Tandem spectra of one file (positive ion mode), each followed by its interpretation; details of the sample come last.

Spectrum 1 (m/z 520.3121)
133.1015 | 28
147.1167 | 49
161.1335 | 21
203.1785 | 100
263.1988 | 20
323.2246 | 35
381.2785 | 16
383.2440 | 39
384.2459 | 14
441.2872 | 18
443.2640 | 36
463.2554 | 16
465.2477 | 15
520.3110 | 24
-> Ion formula probably C25H46NO10+. Estimated probability 0.61. Retention 5.8 min.
Peak formulas, by exact mass: 520.3110 C25H46NO10+ precursor; 443.2640 C23H39O8+; 323.2246 C22H29NO+•; 263.1988 C17H27O2+; 203.1785 C15H23+; 147.1167 C11H15+; 133.1015 C10H13+

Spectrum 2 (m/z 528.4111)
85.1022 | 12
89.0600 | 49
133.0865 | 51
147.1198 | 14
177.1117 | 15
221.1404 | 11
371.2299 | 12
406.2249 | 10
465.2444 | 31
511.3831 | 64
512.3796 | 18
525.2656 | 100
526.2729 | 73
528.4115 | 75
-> Likely formula C26H54O9 ([M+NH4]+, ion C26H58NO9+). Retention 5.9 min.

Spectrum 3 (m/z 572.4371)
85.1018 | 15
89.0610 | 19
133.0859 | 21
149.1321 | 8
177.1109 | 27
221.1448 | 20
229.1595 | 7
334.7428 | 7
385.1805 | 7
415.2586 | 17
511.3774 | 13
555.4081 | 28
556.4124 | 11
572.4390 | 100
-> Ion formula probably C28H62NO10+. Retention 5.9 min.

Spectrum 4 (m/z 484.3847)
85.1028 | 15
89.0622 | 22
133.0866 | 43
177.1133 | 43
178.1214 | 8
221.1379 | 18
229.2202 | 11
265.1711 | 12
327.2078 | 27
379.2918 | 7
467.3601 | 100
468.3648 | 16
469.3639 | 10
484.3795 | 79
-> Small ions: 133.0866 C6H13O3+. Retention 5.9 min.

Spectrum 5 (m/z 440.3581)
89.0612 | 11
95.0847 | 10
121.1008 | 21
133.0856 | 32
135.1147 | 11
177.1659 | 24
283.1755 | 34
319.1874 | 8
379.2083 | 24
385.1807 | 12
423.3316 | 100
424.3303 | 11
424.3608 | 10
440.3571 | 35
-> Likely formula C22H46O7 ([M+NH4]+, ion C22H50NO7+). Likely class: Organooxygen compounds. A better scan would help confirm this. Estimated probability 0.91. Retention 5.9 min.
Peak formulas, by exact mass: 440.3571 C22H50NO7+ precursor; 423.3316 C22H47O7+; 283.1755 C12H27O7+; 133.0856 C6H13O3+; 121.1008 C9H13+; 95.0847 C7H11+
Possible structures for C22H46O7 [M+NH4]+ (probability): CCCCCCCCCCOCCOCCOCCOCCOCCOCCO: 0.37; CCCCCCCCC(C)OCCOCCOCCOCCOCCOCCO (in silico): 0.04; CCCCCC(CCC)COCCOCCOCCOCCOCCOCCO: 0.04; not listed: 0.55

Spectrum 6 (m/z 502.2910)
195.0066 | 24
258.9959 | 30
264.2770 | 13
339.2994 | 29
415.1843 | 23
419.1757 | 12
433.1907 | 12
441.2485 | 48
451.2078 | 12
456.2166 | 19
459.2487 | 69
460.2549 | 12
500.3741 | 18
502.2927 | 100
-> Ion formula C23H46NNaO7P+; adduct and structure open. A better scan would help confirm this. Retention 5.9 min.

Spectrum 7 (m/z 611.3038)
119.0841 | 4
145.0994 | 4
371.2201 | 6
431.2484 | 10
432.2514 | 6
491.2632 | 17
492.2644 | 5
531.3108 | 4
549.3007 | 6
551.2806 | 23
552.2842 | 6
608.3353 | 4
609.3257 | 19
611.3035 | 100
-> Ion formula probably C29H48NaO12+. A better scan would help confirm this. Estimated probability 0.86. Retention 5.9 min.
Peak formulas, by exact mass: 611.3035 C29H48NaO12+ precursor; 551.2806 C27H44NaO10+; 549.3007 C28H46NaO9+; 431.2484 C18H39O11+; 371.2201 C21H32NaO4+

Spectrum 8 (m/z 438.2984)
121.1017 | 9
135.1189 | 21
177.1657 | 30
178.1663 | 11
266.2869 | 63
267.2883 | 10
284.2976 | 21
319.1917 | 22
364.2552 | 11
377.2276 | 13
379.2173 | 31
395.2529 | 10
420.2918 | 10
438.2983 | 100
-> Ion formula probably C21H45NO6P+. Retention 6.0 min.

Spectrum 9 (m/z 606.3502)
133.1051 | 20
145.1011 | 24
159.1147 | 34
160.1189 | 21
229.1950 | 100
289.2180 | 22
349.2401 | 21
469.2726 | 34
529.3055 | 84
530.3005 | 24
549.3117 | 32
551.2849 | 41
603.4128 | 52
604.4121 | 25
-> Ion formula probably C29H52NO12+. A better scan would help confirm this. Retention 6.0 min.

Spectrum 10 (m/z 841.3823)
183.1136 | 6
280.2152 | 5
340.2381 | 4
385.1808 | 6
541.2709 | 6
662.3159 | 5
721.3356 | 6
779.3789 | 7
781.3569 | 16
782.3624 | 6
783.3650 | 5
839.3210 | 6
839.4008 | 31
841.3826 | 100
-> Ion formula probably C39H62NaO18+. Another ion of the same compound would help confirm this. Retention 6.0 min.

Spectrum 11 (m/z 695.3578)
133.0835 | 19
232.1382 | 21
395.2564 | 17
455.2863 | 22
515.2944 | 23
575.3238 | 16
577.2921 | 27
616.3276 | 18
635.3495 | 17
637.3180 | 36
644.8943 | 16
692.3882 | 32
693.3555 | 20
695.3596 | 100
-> Ion formula probably C34H56NaO13+. A better scan would help confirm this. Retention 6.0 min.

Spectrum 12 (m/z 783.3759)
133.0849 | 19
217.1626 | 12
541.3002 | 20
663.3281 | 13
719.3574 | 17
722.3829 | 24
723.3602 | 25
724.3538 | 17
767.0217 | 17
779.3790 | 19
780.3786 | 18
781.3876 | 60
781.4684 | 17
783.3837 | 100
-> Precursor loses CH2O2 + H2O to 719.3574. Retention 6.0 min.

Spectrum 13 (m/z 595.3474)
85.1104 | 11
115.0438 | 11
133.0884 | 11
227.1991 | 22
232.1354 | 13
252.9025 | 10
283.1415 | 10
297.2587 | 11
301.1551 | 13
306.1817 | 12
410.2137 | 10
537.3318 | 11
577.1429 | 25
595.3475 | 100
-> Unknown. Retention 6.0 min.

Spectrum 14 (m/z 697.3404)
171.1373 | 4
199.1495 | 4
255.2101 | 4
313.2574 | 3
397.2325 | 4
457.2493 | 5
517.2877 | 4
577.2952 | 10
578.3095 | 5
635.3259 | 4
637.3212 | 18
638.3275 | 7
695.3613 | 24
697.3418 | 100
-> Ion formula probably C33H54NaO14+. A better scan would help confirm this. Estimated probability 0.76. Retention 6.1 min.
Peak formulas, by exact mass: 697.3418 C33H54NaO14+ precursor; 578.3095 C31H46O10+•; 577.2952 C29H46NaO10+; 517.2877 C22H45O13+; 397.2325 C23H34NaO4+; 255.2101 C19H27+; 171.1373 C10H19O2+

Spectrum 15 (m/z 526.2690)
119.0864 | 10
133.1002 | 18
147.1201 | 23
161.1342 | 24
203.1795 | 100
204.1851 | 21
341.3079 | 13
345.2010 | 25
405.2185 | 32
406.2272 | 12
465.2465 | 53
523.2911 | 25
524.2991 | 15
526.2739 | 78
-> Small ions: 133.1002 C10H13+. Retention 6.1 min.

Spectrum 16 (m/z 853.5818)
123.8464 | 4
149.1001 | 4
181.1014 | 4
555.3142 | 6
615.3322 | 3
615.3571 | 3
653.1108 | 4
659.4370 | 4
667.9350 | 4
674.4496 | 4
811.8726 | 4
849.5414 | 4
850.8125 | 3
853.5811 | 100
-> Ion formula probably C42H86NaO15+. Another ion of the same compound would help confirm this. Retention 6.1 min.

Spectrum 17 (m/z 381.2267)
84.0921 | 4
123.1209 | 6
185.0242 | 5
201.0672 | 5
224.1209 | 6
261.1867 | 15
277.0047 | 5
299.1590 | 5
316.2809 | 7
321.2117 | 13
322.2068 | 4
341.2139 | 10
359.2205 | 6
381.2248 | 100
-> Ion formula probably C19H34NaO6+. A better scan would help confirm this. Retention 6.1 min.

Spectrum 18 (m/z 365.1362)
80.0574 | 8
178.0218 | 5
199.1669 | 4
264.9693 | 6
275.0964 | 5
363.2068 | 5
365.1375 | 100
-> Ion formula probably C20H22NaO5+. A better scan would help confirm this. Retention 6.1 min.

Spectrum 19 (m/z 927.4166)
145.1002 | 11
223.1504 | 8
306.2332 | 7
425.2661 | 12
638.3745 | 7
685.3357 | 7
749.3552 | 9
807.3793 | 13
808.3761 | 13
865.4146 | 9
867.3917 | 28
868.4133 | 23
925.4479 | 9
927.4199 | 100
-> Ion formula probably C43H68NaO20+. A better scan would help confirm this. Estimated probability 0.75. Retention 6.1 min.
Peak formulas, by exact mass: 927.4199 C43H68NaO20+ precursor; 867.3917 C41H64NaO18+; 865.4146 C42H66NaO17+; 685.3357 C32H54NaO14+; 638.3745 C36H55NaO8+•; 306.2332 C23H30+•; 145.1002 C11H13+

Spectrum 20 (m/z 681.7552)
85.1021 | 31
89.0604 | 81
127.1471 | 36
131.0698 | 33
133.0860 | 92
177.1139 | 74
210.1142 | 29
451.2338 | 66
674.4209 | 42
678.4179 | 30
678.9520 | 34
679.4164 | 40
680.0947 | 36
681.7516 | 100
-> Small ions: 133.0860 C6H13O3+, 127.1471 C9H19+, 89.0604 C4H9O2+. Retention 6.1 min.

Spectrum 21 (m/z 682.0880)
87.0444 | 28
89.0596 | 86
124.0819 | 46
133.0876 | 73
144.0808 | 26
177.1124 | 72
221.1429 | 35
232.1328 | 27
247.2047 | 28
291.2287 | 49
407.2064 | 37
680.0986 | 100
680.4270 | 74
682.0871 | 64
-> Small ions: 144.0808 C10H10N+, 89.0596 C4H9O2+, 87.0444 C4H7O2+. Retention 6.1 min.

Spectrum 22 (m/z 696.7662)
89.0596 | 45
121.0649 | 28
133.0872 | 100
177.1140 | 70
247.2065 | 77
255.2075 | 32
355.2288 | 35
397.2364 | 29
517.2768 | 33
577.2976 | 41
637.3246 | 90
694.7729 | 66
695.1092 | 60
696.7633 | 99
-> Small ions: 121.0649 C8H9O+, 89.0596 C4H9O2+. Retention 6.1 min.

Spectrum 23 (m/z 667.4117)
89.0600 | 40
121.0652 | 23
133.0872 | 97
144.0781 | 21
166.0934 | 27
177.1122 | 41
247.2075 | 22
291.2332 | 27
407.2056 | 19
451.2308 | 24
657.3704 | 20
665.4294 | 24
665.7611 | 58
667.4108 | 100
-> Small ions: 121.0652 C8H9O+, 89.0600 C4H9O2+. Retention 6.1 min.

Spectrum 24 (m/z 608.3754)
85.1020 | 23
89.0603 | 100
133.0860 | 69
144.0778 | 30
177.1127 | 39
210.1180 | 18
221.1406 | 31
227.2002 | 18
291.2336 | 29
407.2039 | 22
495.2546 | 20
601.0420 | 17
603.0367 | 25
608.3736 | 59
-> Small ions: 133.0860 C6H13O3+, 89.0603 C4H9O2+, 85.1020 C6H13+. Retention 6.1 min.

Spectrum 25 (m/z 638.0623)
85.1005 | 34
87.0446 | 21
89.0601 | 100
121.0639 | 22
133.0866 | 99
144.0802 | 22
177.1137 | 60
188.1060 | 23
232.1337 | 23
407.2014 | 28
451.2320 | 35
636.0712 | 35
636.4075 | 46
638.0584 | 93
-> Small ions: 144.0802 C10H10N+, 133.0866 C6H13O3+, 89.0601 C4H9O2+, 87.0446 C4H7O2+, 85.1005 C6H13+. Retention 6.1 min.

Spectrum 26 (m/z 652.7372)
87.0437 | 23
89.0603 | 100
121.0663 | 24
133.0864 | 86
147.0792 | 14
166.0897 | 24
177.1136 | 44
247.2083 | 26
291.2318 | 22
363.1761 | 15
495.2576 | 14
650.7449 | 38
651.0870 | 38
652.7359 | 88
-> Small ions: 133.0864 C6H13O3+, 89.0603 C4H9O2+, 87.0437 C4H7O2+. Retention 6.1 min.

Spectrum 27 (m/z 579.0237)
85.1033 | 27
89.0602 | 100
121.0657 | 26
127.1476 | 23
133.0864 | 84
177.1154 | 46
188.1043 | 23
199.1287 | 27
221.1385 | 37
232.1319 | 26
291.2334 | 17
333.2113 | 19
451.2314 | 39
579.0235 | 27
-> Small ions: 133.0864 C6H13O3+, 127.1476 C9H19+, 89.0602 C4H9O2+. Retention 6.1 min.

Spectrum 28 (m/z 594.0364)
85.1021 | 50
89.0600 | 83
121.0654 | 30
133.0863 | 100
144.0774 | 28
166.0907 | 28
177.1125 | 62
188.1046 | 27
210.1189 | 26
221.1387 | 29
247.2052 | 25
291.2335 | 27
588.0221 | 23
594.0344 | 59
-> Small ions: 133.0863 C6H13O3+, 121.0654 C8H9O+, 89.0600 C4H9O2+. Retention 6.2 min.

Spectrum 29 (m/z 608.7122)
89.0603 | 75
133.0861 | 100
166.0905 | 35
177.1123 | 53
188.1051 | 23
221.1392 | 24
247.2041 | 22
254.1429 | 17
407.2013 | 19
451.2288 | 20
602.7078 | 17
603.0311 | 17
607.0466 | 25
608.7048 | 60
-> Small ions: 133.0861 C6H13O3+, 89.0603 C4H9O2+. Retention 6.2 min.

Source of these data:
Source: Homo sapiens
Instrument: maXis impact HD
Sample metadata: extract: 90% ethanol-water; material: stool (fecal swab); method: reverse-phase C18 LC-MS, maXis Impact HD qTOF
Dataset: American Gut Phase 1 - Metabolomics
Keywords: human, stool, fecal, metabolome
Repository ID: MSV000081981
